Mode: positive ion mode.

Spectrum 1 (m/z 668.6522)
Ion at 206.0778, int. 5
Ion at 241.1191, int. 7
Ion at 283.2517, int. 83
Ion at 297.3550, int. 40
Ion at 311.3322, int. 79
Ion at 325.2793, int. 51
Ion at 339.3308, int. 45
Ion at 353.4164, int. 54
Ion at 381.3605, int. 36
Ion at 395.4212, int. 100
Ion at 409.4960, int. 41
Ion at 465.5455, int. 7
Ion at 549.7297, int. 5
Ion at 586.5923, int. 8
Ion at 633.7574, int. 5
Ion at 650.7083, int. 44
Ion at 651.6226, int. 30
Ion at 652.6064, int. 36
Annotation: Tentative composition C42H86NO4+. A better scan would help confirm this. It comes off at 4213 s.

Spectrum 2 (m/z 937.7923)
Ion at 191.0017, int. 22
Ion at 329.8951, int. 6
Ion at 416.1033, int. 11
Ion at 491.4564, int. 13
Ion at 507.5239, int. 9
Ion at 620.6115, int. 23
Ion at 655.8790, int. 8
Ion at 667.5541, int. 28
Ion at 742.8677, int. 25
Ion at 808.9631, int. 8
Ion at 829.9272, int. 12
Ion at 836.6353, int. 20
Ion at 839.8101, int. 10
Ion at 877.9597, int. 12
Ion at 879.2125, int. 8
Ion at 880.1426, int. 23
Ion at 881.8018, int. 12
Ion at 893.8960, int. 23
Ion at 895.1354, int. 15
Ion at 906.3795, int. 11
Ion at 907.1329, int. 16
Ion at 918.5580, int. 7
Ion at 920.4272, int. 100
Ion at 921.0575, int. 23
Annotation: Tentative composition C59H105N2O6+. Another ion of the same compound would help confirm this. It comes off at 4216 s.

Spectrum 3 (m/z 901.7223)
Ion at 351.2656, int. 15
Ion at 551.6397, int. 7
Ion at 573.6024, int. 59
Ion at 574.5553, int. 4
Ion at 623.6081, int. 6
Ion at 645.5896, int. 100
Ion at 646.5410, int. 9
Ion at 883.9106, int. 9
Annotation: Tentative composition C57H98NaO6+. A better scan would help confirm this. It comes off at 4216 s.

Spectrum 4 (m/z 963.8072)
Ion at 143.0791, int. 6
Ion at 161.9518, int. 7
Ion at 164.0811, int. 6
Ion at 165.1278, int. 7 (C11H17O+)
Ion at 201.9214, int. 5
Ion at 233.2172, int. 6
Ion at 291.2314, int. 100 (C19H31O2+)
Ion at 307.6736, int. 5
Ion at 309.2025, int. 7 (C13H29N2O6+)
Ion at 311.2922, int. 13
Ion at 327.3636, int. 6
Ion at 347.2600, int. 12 (C25H33N+•)
Ion at 449.9015, int. 7
Ion at 507.2309, int. 6
Ion at 626.0272, int. 7
Ion at 742.7836, int. 6
Annotation: Tentative composition C61H107N2O6+. Another ion of the same compound would help confirm this. It comes off at 4218 s.

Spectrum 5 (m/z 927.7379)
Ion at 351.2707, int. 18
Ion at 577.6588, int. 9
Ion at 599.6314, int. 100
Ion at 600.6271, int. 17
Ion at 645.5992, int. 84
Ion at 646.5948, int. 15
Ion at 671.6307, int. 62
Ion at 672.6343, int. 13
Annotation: Ion formula C59H100NaO6+; adduct and structure open. A better scan would help confirm this. It comes off at 4220 s.

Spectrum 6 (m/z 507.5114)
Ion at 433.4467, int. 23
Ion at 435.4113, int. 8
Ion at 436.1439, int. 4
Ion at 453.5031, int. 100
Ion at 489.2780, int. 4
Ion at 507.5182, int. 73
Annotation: Candidate ion formulas, none certain: C34H67O2+ 0.12. It comes off at 4220 s.

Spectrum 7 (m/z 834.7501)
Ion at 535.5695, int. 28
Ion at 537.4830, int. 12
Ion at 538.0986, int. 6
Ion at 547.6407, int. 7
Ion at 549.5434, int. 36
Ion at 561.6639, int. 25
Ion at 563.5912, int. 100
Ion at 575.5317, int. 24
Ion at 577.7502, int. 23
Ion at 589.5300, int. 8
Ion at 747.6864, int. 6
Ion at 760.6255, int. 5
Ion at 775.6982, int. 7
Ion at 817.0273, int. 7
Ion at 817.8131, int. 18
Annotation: Tentative composition C52H100NO6+. It comes off at 4224 s.

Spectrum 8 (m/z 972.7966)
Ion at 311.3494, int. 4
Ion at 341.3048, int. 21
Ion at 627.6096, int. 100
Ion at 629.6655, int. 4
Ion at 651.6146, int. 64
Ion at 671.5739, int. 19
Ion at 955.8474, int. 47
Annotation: Tentative composition C63H106NO6+. A better scan would help confirm this. It comes off at 4230 s.

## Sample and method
Organism or sample type: Mus musculus
Acquired on: LTQ Orbitrap Velos
Run details: strain: C57BL/6J; time: 4 days; material: brain cortex; extract: MPLEx chloroform/methanol, lipid phase; treatment: West Nile virus E218A mutant; method: LC-MS/MS lipidomics, positive mode, C18 150 mm
Title: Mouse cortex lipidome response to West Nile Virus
